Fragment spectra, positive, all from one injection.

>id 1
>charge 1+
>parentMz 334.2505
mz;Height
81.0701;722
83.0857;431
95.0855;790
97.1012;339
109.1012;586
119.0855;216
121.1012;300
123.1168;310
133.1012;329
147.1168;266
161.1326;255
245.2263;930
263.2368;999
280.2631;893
Low-mass fragments fit 161.1326 C12H17+, 147.1168 C11H15+, 133.1012 C10H13+, 123.1168 C9H15+, 121.1012 C9H13+, 119.0855 C9H11+, 109.1012 C8H13+, 97.1012 C7H13+, 95.0855 C7H11+, 83.0857 C6H11+, 81.0701 C6H9+. tR 12.0 min.

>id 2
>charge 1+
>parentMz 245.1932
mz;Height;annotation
77.0058;56;C2H5OS+
81.0701;67;C6H9+
83.0857;137;C6H11+
85.1012;28;C6H13+
87.0264;60;C4H7S+
91.0212;30;C3H7OS+
95.0856;75;C7H11+
97.1012;121;C7H13+
101.0420;30;C5H9S+
109.1011;42;C8H13+
111.1169;34;C8H15+
115.0576;34;C6H11S+
161.0996;33;C8H17OS+ loss of C6H12
245.1934;999;C14H29OS+ (precursor)
Likely formula C14H28OS ([M+H]+, ion C14H29OS+). tR 11.9 min.

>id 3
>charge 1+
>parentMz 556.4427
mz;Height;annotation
87.0442;93;C4H7O2+
89.0598;999;C4H9O2+
107.0704;21;
133.0860;712;C6H13O3+
177.1122;217;C8H17O4+
221.1386;29;
283.1750;39;
327.2013;34;
371.2280;304;C16H35O9+
447.3476;20;
Likely Octaethylene glycol monododecyl ether, CCCCCCCCCCCCOCCOCCOCCOCCOCCOCCOCCOCCO or a close isomer (C28H58O9, [M+NH4]+). Class: Organooxygen compounds. tR 12.4 min.
Candidates for C28H58O9 [M+NH4]+, with the chance of each: Octaethylene glycol monododecyl ether, CCCCCCCCCCCCOCCOCCOCCOCCOCCOCCOCCOCCO (0.74); not listed (0.26)

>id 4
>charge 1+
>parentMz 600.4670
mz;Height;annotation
87.0442;63;C4H7O2+
89.0598;999;C4H9O2+
131.0702;26;
133.0860;789;C6H13O3+
177.1123;234;C8H17O4+
221.1382;37;
239.1489;21;
283.1753;24;
327.2009;28;
371.2267;23;
415.2542;253;C18H39O10+
447.3460;23;
Likely Polidocanol, CCCCCCCCCCCCOCCOCCOCCOCCOCCOCCOCCOCCOCCO or a close isomer (C30H62O10, [M+NH4]+). Class: Organooxygen compounds. tR 12.3 min.
Candidates for C30H62O10 [M+NH4]+, with the chance of each: Polidocanol, CCCCCCCCCCCCOCCOCCOCCOCCOCCOCCOCCOCCOCCO (0.86); not listed (0.14)

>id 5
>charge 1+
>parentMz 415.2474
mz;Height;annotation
81.0701;12;C6H9+
95.0490;16;C6H7O+
95.0856;9;C7H11+
109.1013;11;C8H13+
115.0365;40;C3H8NaO3+
119.0855;88;C9H11+
122.0339;9;
136.0493;10;
203.0678;105;C10H12NaO3+
273.1840;37;C18H25O2+
358.1754;19;C19H27NaO5+•
359.1831;100;C19H28NaO5+ loss of C4H8
387.2426;32;
415.2469;999;C23H36NaO5+ (precursor)
Likely formula C23H36O5 ([M+Na]+, ion C23H36NaO5+). This ion alone may not settle the call. tR 11.9 min.

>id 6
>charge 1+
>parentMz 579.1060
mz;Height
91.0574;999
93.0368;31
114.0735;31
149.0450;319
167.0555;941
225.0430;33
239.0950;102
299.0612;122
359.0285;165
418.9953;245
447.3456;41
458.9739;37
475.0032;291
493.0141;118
Likely siloxane background ion. tR 12.0 min.

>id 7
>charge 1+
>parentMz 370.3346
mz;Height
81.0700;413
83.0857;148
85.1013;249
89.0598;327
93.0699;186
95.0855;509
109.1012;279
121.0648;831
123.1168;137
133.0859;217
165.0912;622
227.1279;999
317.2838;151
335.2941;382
Low-mass fragments fit 133.0859 C6H13O3+, 123.1168 C9H15+, 121.0648 C8H9O+, 109.1012 C8H13+, 95.0855 C7H11+, 93.0699 C7H9+, 89.0598 C4H9O2+, 85.1013 C6H13+, 83.0857 C6H11+, 81.0700 C6H9+. Possible markers: 133.0859 (polyethylene glycol unit), 89.0598 (polyethylene glycol unit). tR 12.3 min.

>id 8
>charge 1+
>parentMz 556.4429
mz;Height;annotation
87.0442;142;C4H7O2+
89.0597;999;C4H9O2+
133.0859;721;C6H13O3+
177.1121;249;C8H17O4+
221.1389;32;
283.1750;44;C12H27O7+
327.2007;33;
371.2278;341;C16H35O9+
447.3465;22;
Likely Octaethylene glycol monododecyl ether, CCCCCCCCCCCCOCCOCCOCCOCCOCCOCCOCCOCCO or a close isomer (C28H58O9, [M+NH4]+). Class: Organooxygen compounds. tR 12.5 min.
Candidates for C28H58O9 [M+NH4]+, with the chance of each: Octaethylene glycol monododecyl ether, CCCCCCCCCCCCOCCOCCOCCOCCOCCOCCOCCOCCO (0.74); not listed (0.26)

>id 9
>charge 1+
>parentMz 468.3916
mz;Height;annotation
85.1012;23;
87.0445;31;
89.0597;999;
107.0702;24;
133.0858;710;
177.1121;213;
195.1225;45;C8H19O5+
219.1743;305;C15H23O+
233.1535;144;C15H21O2+
239.1481;52;C10H23O6+
250.1799;119;C15H24NO2+
283.1746;699;C12H27O7+
408.2523;20;
447.3459;29;
Likely formula C24H50O7 ([M+NH4]+, ion C24H54NO7+). Class: Organooxygen compounds. tR 12.6 min.
Candidates for C24H50O7 [M+NH4]+, with the chance of each: Hexaethylene glycol monododecyl ether, CCCCCCCCCCCCOCCOCCOCCOCCOCCOCCO (0.38); CCCCCCCCCCC(C)OCCOCCOCCOCCOCCOCCO (in silico) (0.05); not listed (0.57)

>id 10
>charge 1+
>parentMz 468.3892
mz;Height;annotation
87.0441;20;
89.0597;999;
107.0702;22;
133.0859;699;
177.1121;225;
195.1226;45;C8H19O5+
239.1489;46;C10H23O6+
283.1746;649;C12H27O7+
447.3475;21;
Likely formula C24H50O7 ([M+NH4]+, ion C24H54NO7+). Class: Organooxygen compounds. tR 12.4 min.
Candidates for C24H50O7 [M+NH4]+, with the chance of each: Hexaethylene glycol monododecyl ether, CCCCCCCCCCCCOCCOCCOCCOCCOCCOCCO (0.38); CCCCCCCCCCC(C)OCCOCCOCCOCCOCCOCCO (in silico) (0.05); not listed (0.57)

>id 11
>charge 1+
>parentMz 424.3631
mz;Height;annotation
89.0597;999;
101.0709;104;
107.0702;23;
133.0859;735;
151.0965;61;C6H15O4+
177.1121;102;
195.1226;56;C8H19O5+
239.1489;805;C10H23O6+
Likely Laureth-5, CCCCCCCCCCCCOCCOCCOCCOCCOCCO or a close isomer (C22H46O6, [M+NH4]+). Class: Organooxygen compounds. tR 12.6 min.
Candidates for C22H46O6 [M+NH4]+, with the chance of each: Laureth-5, CCCCCCCCCCCCOCCOCCOCCOCCOCCO (0.49); CCCCCCCCCCC(C)OCCOCCOCCOCCOCCO (0.17); CCCCCCCCCC(CC)OCCOCCOCCOCCOCCO (0.09); CCCCCCCC(CCCC)OCCOCCOCCOCCOCCO (0.04); not listed (0.21)

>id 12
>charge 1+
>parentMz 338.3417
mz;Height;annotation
81.0700;507;C6H9+
83.0856;692;C6H11+
95.0855;622;C7H11+
97.1012;708;C7H13+
107.0854;229;C8H11+
109.1013;385;C8H13+
111.1169;309;C8H15+
114.0913;228;C6H12NO+
121.1011;344;C9H13+
135.1168;378;C10H15+
149.1325;306;C11H17+
303.3039;300;C22H39+ loss of H2O + NH3
321.3148;386;C22H41O+ loss of NH3
338.3413;999;C22H44NO+ (precursor)
Likely formula C22H43NO ([M+H]+, ion C22H44NO+). Class: Fatty Acyls. tR 11.9 min.

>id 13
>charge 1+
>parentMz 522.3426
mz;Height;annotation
175.1118;60;C12H15O+
193.0497;93;C10H9O4+
203.1067;59;C13H15O2+
207.0652;107;C11H11O4+
217.1226;56;C14H17O2+
233.1171;78;C14H17O3+
259.1692;138;C17H23O2+
260.1769;115;C17H24O2+•
289.1793;68;C18H25O3+
291.1224;65;C16H19O5+
305.1740;56;C18H25O4+
393.1911;95;C21H29O7+
417.2641;60;C25H37O5+
459.3107;999;C28H43O5+ loss of CH5NO2
Likely formula C29H44O7 ([M+NH4]+, ion C29H48NO7+). tR 12.2 min.

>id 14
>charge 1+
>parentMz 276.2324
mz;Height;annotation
79.0545;273;C6H7+
81.0700;98;C6H9+
82.0652;54;C5H8N+
83.0856;52;C6H11+
91.0545;108;C7H7+
95.0855;61;C7H11+
107.0856;222;C8H11+
109.1009;66;C8H13+
124.1121;999;C8H14N+
142.1590;193;C9H20N+
152.1075;132;C9H14NO+
170.1177;839;
184.2061;129;C12H26N+ loss of C6H4O
276.2319;466;C18H30NO+ (precursor)
Ion formula probably C18H30NO+. tR 12.4 min.

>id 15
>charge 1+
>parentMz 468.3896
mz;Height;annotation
89.0597;999;
107.0702;23;
133.0859;671;
177.1121;210;
195.1225;45;C8H19O5+
219.1744;26;
239.1489;44;C10H23O6+
283.1747;606;C12H27O7+
447.3458;22;
Likely formula C24H50O7 ([M+NH4]+, ion C24H54NO7+). Class: Organooxygen compounds. tR 12.5 min.
Candidates for C24H50O7 [M+NH4]+, with the chance of each: Hexaethylene glycol monododecyl ether, CCCCCCCCCCCCOCCOCCOCCOCCOCCOCCO (0.38); CCCCCCCCCCC(C)OCCOCCOCCOCCOCCOCCO (in silico) (0.05); not listed (0.57)

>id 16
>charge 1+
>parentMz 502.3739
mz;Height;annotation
85.1013;215;C6H13+
89.0598;999;
101.0709;248;
121.0648;543;C8H9O+
133.0859;762;
135.0806;131;C9H11O+
147.0805;197;C10H11O+
149.0962;240;C10H13O+
165.0911;378;C10H13O2+
177.1124;225;
247.2053;191;C17H27O+
291.2319;453;
359.2068;365;C18H31O7+
485.3479;344;C27H49O7+ loss of NH3
[M+NH4]+ of C27H48O7; a weak lead is CCCCCCCCCc1ccc(OCCOCCOCCOCCOCCOCCO)cc1 or something close to it. Class: Benzene and substituted derivatives. tR 12.3 min.
Candidates for C27H48O7 [M+NH4]+, with the chance of each: CCCCCCC(C)(C)c1ccc(OCCOCCOCCOCCOCCOCCO)cc1 (0.21); CCCCCCCCCc1ccc(OCCOCCOCCOCCOCCOCCO)cc1 (0.14); not listed (0.65)

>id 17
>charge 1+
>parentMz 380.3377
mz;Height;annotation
89.0597;831;
107.0703;82;C4H11O3+
133.0859;451;
151.0965;88;C6H15O4+
177.1122;87;
195.1227;999;C8H19O5+
[M+NH4]+ of C20H42O5; a weak lead is 3,6,9,12-Tetraoxatetracosan-1-ol, CCCCCCCCCCCCOCCOCCOCCOCCO or something close to it. Class: Organooxygen compounds. tR 12.6 min.
Candidates for C20H42O5 [M+NH4]+, with the chance of each: 3,6,9,12-Tetraoxatetracosan-1-ol, CCCCCCCCCCCCOCCOCCOCCOCCO (0.69); 2-[2-[2-(2-dodecan-2-yloxyethoxy)ethoxy]ethoxy]ethanol, CCCCCCCCCCC(C)OCCOCCOCCOCCO (0.09); 2-[2-[2-(2-dodecan-3-yloxyethoxy)ethoxy]ethoxy]ethanol, CCCCCCCCCC(CC)OCCOCCOCCOCCO (0.06); not listed (0.16)

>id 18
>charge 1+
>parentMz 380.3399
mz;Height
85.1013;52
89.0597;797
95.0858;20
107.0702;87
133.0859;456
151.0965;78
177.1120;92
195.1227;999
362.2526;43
Low-mass fragments fit 133.0859 C6H13O3+, 107.0702 C4H11O3+, 89.0597 C4H9O2+, 85.1013 C6H13+. Possible markers: 133.0859 (polyethylene glycol unit), 89.0597 (polyethylene glycol unit). tR 12.6 min.

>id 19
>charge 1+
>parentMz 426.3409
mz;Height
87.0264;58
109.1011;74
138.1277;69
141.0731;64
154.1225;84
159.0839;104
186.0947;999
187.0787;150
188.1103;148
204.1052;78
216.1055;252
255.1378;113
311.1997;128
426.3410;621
Tentative formulas, best first: C25H48NO2S+, score 0.69. Top candidate: [M+H]+ of C25H47NO2S. If C25H48NO2S+: fragment formulas: 216.1055 C10H18NO2S+, 204.1052 C9H18NO2S+, 188.1103 C9H18NOS+, 187.0787 C9H15O2S+, 186.0947 C9H16NOS+, 159.0839 C8H15OS+, 154.1225 C9H16NO+, 141.0731 C8H13S+, 138.1277 C9H16N+, 109.1011 C8H13+, 87.0264 C4H7S+. tR 12.2 min.

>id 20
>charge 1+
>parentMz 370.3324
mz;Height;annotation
81.0700;372;C6H9+
85.1013;237;C6H13+
89.0597;326;
93.0699;171;C7H9+
95.0855;442;C7H11+
109.1012;273;C8H13+
121.0648;789;C8H9O+
121.1011;133;C9H13+
123.1168;145;C9H15+
133.0860;200;
165.0911;589;C10H13O2+
227.1279;999;
317.2836;161;C22H37O+ loss of 2 H2O + NH3
335.2943;283;C22H39O2+ loss of H2O + NH3
Ion formula probably C22H44NO3+. tR 12.3 min.

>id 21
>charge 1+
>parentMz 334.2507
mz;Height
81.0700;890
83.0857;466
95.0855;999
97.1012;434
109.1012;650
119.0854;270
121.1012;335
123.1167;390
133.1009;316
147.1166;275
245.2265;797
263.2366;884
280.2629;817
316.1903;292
Low-mass fragments fit 147.1166 C11H15+, 133.1009 C10H13+, 123.1167 C9H15+, 121.1012 C9H13+, 119.0854 C9H11+, 109.1012 C8H13+, 97.1012 C7H13+, 95.0855 C7H11+, 83.0857 C6H11+, 81.0700 C6H9+. tR 12.2 min.

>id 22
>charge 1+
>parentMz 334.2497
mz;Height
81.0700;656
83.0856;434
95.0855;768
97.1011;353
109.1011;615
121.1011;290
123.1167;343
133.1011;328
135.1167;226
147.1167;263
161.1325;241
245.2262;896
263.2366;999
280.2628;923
Low-mass fragments fit 161.1325 C12H17+, 147.1167 C11H15+, 135.1167 C10H15+, 133.1011 C10H13+, 123.1167 C9H15+, 121.1011 C9H13+, 109.1011 C8H13+, 97.1011 C7H13+, 95.0855 C7H11+, 83.0856 C6H11+, 81.0700 C6H9+. tR 11.9 min.

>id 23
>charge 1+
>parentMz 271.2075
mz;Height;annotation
77.0057;36;C2H5OS+
81.0700;145;C6H9+
83.0857;85;C6H11+
95.0855;210;C7H11+
97.1012;87;C7H13+
108.0445;39;
109.1012;185;C8H13+
111.1168;51;C8H15+
123.1168;124;C9H15+
133.0681;58;C6H13OS+
137.1325;75;C10H17+
151.1485;37;C11H19+
156.0114;116;
271.2087;999;C16H31OS+ (precursor)
Likely formula C16H30OS ([M+H]+, ion C16H31OS+). tR 12.2 min.

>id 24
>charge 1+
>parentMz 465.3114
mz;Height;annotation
167.1429;21;
194.0968;23;
197.1537;22;
222.0915;999;C15H12NO+
224.1072;151;C15H14NO+
236.1069;123;C16H14NO+
280.1318;34;
306.1844;33;
318.1850;45;C22H24NO+
336.1953;106;C22H26NO2+
402.2428;207;C27H32NO2+ loss of C2H9NO
420.1857;27;
420.2537;61;C27H34NO3+ loss of C2H7N
Ion formula probably C29H41N2O3+. tR 12.4 min.

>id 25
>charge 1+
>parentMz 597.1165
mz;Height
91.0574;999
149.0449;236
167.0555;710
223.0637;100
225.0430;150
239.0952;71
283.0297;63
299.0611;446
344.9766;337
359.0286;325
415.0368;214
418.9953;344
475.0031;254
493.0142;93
Likely siloxane background ion. tR 11.8 min.

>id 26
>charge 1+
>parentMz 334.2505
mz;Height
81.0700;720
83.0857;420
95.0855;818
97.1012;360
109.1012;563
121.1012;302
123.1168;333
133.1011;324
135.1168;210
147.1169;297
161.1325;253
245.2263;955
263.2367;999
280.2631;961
Low-mass fragments fit 161.1325 C12H17+, 147.1169 C11H15+, 135.1168 C10H15+, 133.1011 C10H13+, 123.1168 C9H15+, 121.1012 C9H13+, 109.1012 C8H13+, 97.1012 C7H13+, 95.0855 C7H11+, 83.0857 C6H11+, 81.0700 C6H9+. tR 12.1 min.

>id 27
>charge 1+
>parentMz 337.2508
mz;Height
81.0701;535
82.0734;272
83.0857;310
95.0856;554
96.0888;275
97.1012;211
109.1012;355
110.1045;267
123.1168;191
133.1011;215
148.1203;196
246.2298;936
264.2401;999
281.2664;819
Low-mass fragments fit 133.1011 C10H13+, 123.1168 C9H15+, 109.1012 C8H13+, 97.1012 C7H13+, 95.0856 C7H11+, 83.0857 C6H11+, 81.0701 C6H9+. tR 12.0 min.

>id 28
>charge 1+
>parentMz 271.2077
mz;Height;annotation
81.0700;124;C6H9+
83.0857;101;C6H11+
95.0855;216;C7H11+
97.1013;75;C7H13+
108.0444;44;
109.1012;161;C8H13+
111.1167;70;C8H15+
123.1168;101;C9H15+
133.0682;45;C6H13OS+
137.0963;54;C9H13O+
137.1325;59;C10H17+
156.0114;101;
173.1328;60;
271.2087;999;C16H31OS+ (precursor)
Likely formula C16H30OS ([M+H]+, ion C16H31OS+). tR 12.3 min.

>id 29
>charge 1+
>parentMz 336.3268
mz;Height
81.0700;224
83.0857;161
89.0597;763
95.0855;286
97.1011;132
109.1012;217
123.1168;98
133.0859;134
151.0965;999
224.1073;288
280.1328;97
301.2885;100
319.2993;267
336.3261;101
Ion formula probably C22H42NO+. Much of the strong signal is not assigned to this ion. tR 12.5 min.
